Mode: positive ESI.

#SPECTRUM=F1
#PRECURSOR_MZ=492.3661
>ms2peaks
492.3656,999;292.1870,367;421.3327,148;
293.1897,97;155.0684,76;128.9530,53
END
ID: C27H51NNaO5+; most likely C27H51NO5 as [M+Na]+. No structure assigned. Class: Carboxylic acids and derivatives. (p = 0.78). Elutes at 8.5 min.
Fragment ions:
- 492.3656 C27H51NNaO5+ precursor
- 292.1870 C15H27NNaO3+
- 155.0684 C6H12NaO3+

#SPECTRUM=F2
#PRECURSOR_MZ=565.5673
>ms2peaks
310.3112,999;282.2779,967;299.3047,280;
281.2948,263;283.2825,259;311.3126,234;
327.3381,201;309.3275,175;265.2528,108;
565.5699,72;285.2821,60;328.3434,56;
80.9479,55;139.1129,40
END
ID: Likely N-[2-(hexadecanoylamino)ethyl]octadecanamide, CCCCCCCCCCCCCCCCCC(=O)NCCNC(=O)CCCCCCCCCCCCCCC or a close isomer (C36H72N2O2, [M+H]+). Class: Fatty Acyls. (p = 0.73). Elutes at 9.3 min.
Candidates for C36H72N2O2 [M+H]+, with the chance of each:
- 0.73 N-[2-(hexadecanoylamino)ethyl]octadecanamide, CCCCCCCCCCCCCCCCCC(=O)NCCNC(=O)CCCCCCCCCCCCCCC
- 0.27 none of these
Fragment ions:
- 565.5699 C36H73N2O2+ precursor
- 310.3112 C20H40NO+
- 299.3047 C18H39N2O+
- 282.2779 C18H36NO+
- 281.2948 C18H37N2+
- 265.2528 C18H33O+

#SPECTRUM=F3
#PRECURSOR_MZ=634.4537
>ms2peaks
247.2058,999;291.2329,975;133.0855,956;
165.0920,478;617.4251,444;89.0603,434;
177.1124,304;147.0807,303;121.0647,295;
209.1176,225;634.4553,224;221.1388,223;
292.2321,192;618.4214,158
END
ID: [M+NH4]+ of C33H60O10; best candidate, uncertain: Nonoxynol-9, CCCCCCCCCc1ccc(OCCOCCOCCOCCOCCOCCOCCOCCOCCO)cc1. Class: Phenol ethers. (p = 0.53). Elutes at 6.9 min.
Candidates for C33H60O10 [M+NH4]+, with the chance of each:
- 0.53 Nonoxynol-9, CCCCCCCCCc1ccc(OCCOCCOCCOCCOCCOCCOCCOCCOCCO)cc1
- 0.07 CCC(C)CCC(CC)c1ccc(OCCOCCOCCOCCOCCOCCOCCOCCOCCO)cc1
- 0.06 CCC(C)CC(C)(CC)c1ccc(OCCOCCOCCOCCOCCOCCOCCOCCOCCO)cc1
- 0.05 CCCCCCC(C)(C)c1ccc(OCCOCCOCCOCCOCCOCCOCCOCCOCCO)cc1
- 0.29 none of these
Fragment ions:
- 634.4553 C33H64NO10+ precursor
- 618.4214 C32H60NO10+
- 617.4251 C33H61O10+
- 247.2058 C17H27O+
- 221.1388 C10H21O5+
- 209.1176 C12H17O3+
- 177.1124 C8H17O4+
- 147.0807 C10H11O+
- 133.0855 C6H13O3+
- 121.0647 C8H9O+
- 89.0603 C4H9O2+

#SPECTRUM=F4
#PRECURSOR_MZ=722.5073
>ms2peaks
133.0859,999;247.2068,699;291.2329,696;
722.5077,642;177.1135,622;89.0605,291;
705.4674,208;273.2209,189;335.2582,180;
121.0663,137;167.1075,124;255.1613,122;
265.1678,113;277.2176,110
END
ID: Ion formula probably C37H72NO12+. This scan alone may not settle the call. (p = 0.75). Elutes at 6.9 min.
Fragment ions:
- 722.5077 C37H72NO12+ precursor
- 335.2582 C21H35O3+
- 273.2209 C19H29O+
- 265.1678 C15H23NO3+•
- 255.1613 C17H21NO+•
- 177.1135 C11H15NO+•
- 133.0859 C6H13O3+
- 89.0605 C4H9O2+

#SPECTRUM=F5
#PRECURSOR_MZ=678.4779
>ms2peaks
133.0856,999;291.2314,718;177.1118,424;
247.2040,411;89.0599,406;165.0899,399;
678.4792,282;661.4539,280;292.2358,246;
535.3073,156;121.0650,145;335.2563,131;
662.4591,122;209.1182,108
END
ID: [M+NH4]+ of C35H64O11; a weak lead is CCCCCCCCCc1ccc(OCCOCCOCCOCCOCCOCCOCCOCCOCCOCCO)cc1 or something close to it. (p = 0.51). Elutes at 6.9 min.
Candidates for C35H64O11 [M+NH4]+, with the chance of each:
- 0.27 CCCCCCCCCc1ccc(OCCOCCOCCOCCOCCOCCOCCOCCOCCOCCO)cc1
- 0.16 CCCCCCC(C)(C)c1ccc(OCCOCCOCCOCCOCCOCCOCCOCCOCCOCCO)cc1
- 0.04 CC(C)CC(C)CC(C)c1ccc(OCCOCCOCCOCCOCCOCCOCCOCCOCCOCCO)cc1
- 0.53 none of these
Fragment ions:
- 678.4792 C35H68NO11+ precursor
- 335.2563 C21H35O3+
- 291.2314 C19H31O2+
- 247.2040 C17H27O+
- 177.1118 C8H17O4+
- 165.0899 C10H13O2+
- 133.0856 C6H13O3+
- 121.0650 C8H9O+
- 89.0599 C4H9O2+

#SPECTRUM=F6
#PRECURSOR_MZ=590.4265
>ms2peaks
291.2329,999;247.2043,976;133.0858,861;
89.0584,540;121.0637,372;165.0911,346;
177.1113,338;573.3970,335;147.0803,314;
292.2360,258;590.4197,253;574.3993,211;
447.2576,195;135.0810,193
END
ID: Ion formula C31H60NO9+; adduct and structure open. Class: Benzene and substituted derivatives. (p = 1.00). Elutes at 6.9 min.
Fragment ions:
- 590.4197 C31H60NO9+ precursor
- 573.3970 C31H57O9+
- 447.2576 C22H39O9+
- 247.2043 C17H27O+
- 165.0911 C10H13O2+
- 147.0803 C10H11O+
- 135.0810 C9H11O+
- 121.0637 C8H9O+

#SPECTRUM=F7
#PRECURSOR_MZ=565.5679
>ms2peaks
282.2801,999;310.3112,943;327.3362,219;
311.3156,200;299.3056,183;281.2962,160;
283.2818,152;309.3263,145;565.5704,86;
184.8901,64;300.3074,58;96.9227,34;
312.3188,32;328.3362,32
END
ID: Ion formula probably C36H73N2O2+. This spectrum alone may not be enough to confirm it. Elutes at 9.4 min.

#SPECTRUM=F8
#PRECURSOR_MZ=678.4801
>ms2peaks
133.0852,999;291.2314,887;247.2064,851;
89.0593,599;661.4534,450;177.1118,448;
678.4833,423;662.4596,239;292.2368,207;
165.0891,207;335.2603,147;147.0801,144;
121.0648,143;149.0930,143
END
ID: [M+NH4]+ of C35H64O11; a weak lead is CCCCCCCCCc1ccc(OCCOCCOCCOCCOCCOCCOCCOCCOCCOCCO)cc1 or something close to it. (p = 0.51). Elutes at 6.9 min.
Candidates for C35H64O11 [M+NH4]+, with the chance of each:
- 0.27 CCCCCCCCCc1ccc(OCCOCCOCCOCCOCCOCCOCCOCCOCCOCCO)cc1
- 0.16 CCCCCCC(C)(C)c1ccc(OCCOCCOCCOCCOCCOCCOCCOCCOCCOCCO)cc1
- 0.04 CC(C)CC(C)CC(C)c1ccc(OCCOCCOCCOCCOCCOCCOCCOCCOCCOCCO)cc1
- 0.53 none of these
Fragment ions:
- 678.4833 C35H68NO11+ precursor
- 661.4534 C35H65O11+
- 335.2603 C24H33N+•
- 291.2314 C19H31O2+
- 177.1118 C8H17O4+
- 147.0801 C10H11O+
- 133.0852 C6H13O3+
- 121.0648 C8H9O+
- 89.0593 C4H9O2+

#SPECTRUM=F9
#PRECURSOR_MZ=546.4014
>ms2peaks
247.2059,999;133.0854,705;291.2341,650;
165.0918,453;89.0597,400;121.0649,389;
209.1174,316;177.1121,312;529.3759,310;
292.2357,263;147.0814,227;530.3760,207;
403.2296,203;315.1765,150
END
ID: C29H56NO8+; most likely C29H52O8 as [M+NH4]+. No structure assigned. This scan alone may not settle the call. (p = 0.85). Elutes at 6.9 min.
Candidates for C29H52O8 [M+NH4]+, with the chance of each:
- 0.17 CCCCCCCCCc1ccc(OCCOCCOCCOCCOCCOCCOCCO)cc1
- 0.13 CCCCCCC(C)(C)c1ccc(OCCOCCOCCOCCOCCOCCOCCO)cc1
- 0.70 none of these
Fragment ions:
- 247.2059 C17H27O+
- 209.1174 C12H17O3+
- 121.0649 C8H9O+

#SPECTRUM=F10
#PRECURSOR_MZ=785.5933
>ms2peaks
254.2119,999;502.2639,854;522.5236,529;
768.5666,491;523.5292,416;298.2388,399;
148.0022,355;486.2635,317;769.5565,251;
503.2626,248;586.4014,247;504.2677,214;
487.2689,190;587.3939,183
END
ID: Losses from the precursor: NH3 to 768.5666. No formula scored well. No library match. Elutes at 9.1 min.

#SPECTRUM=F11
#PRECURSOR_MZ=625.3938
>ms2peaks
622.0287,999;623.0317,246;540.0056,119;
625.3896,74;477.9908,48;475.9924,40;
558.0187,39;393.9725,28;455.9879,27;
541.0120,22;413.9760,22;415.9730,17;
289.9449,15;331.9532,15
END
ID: Ion formula probably C34H57O10+. This spectrum alone may not be enough to confirm it. Some main peaks are unassigned, so the spectrum may be mixed. Elutes at 9.7 min.

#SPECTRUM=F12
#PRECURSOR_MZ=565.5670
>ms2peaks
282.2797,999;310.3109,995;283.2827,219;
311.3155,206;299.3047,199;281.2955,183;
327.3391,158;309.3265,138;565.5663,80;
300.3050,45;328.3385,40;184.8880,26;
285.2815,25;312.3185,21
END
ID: Likely N-[2-(hexadecanoylamino)ethyl]octadecanamide, CCCCCCCCCCCCCCCCCC(=O)NCCNC(=O)CCCCCCCCCCCCCCC or a close isomer (C36H72N2O2, [M+H]+). Class: Fatty Acyls. (p = 0.73). Elutes at 9.4 min.
Candidates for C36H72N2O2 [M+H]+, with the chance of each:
- 0.73 N-[2-(hexadecanoylamino)ethyl]octadecanamide, CCCCCCCCCCCCCCCCCC(=O)NCCNC(=O)CCCCCCCCCCCCCCC
- 0.27 none of these
Fragment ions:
- 565.5663 C36H73N2O2+ precursor
- 310.3109 C20H40NO+
- 309.3265 C20H41N2+
- 299.3047 C18H39N2O+
- 282.2797 C18H36NO+
- 281.2955 C18H37N2+

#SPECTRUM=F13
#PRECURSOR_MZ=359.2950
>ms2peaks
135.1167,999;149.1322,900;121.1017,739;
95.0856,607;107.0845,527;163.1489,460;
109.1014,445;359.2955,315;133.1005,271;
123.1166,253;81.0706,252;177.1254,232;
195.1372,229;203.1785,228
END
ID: [M+H-H2O]+ of C24H40O3; best candidate, uncertain: Lithocholic acid, CC(CCC(=O)O)C1CCC2C3CCC4CC(O)CCC4(C)C3CCC12C. Class: Steroids and steroid derivatives. (p = 0.60). Elutes at 6.8 min.
Candidates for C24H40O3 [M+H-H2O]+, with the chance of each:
- 0.60 Lithocholic acid, CC(CCC(=O)O)C1CCC2C3CCC4CC(O)CCC4(C)C3CCC12C
- 0.04 CC(CCC(=O)O)C1CCC2C3CCC4CCCC(O)C4(C)C3CCC12C
- 0.03 7alpha-Hydroxy-5beta-cholan-24-oic Acid, CC(CCC(=O)O)C1CCC2C3C(O)CC4CCCCC4(C)C3CCC12C
- 0.33 none of these
Fragment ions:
- 359.2955 C24H39O2+ precursor
- 203.1785 C15H23+
- 195.1372 C12H19O2+
- 149.1322 C11H17+
- 135.1167 C10H15+
- 133.1005 C10H13+
- 123.1166 C9H15+
- 121.1017 C9H13+
- 109.1014 C8H13+
- 107.0845 C8H11+
- 95.0856 C7H11+
- 81.0706 C6H9+

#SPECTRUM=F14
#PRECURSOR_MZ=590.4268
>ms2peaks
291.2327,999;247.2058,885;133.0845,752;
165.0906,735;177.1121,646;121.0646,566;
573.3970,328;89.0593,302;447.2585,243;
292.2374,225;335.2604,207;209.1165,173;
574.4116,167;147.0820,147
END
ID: Ion formula C31H60NO9+; adduct and structure open. Class: Benzene and substituted derivatives. (p = 1.00). Elutes at 6.9 min.
Fragment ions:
- 573.3970 C31H57O9+
- 447.2585 C22H39O9+
- 247.2058 C17H27O+
- 209.1165 C12H17O3+
- 165.0906 C10H13O2+
- 121.0646 C8H9O+

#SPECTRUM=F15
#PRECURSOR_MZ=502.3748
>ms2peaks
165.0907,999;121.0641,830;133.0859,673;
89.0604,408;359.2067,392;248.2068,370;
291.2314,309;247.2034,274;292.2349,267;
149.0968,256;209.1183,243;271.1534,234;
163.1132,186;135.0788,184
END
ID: Ion formula probably C27H52NO7+. This scan alone may not settle the call. (p = 0.85). Elutes at 7.1 min.
Fragment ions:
- 359.2067 C18H31O7+
- 271.1534 C14H23O5+
- 165.0907 C10H13O2+
- 121.0641 C8H9O+

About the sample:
Source: Homo sapiens
Mass spectrometer: maXis
Preparation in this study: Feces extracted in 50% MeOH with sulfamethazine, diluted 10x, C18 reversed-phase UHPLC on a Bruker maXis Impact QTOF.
Extract: 50% methanol
Method: C18 RP-UHPLC, Bruker maXis Impact
Material: feces
Clinical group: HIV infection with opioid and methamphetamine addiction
Treatment: with buffer
Study: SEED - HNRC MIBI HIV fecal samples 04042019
Tags: CMI, SEED, HIV, fecal, Human
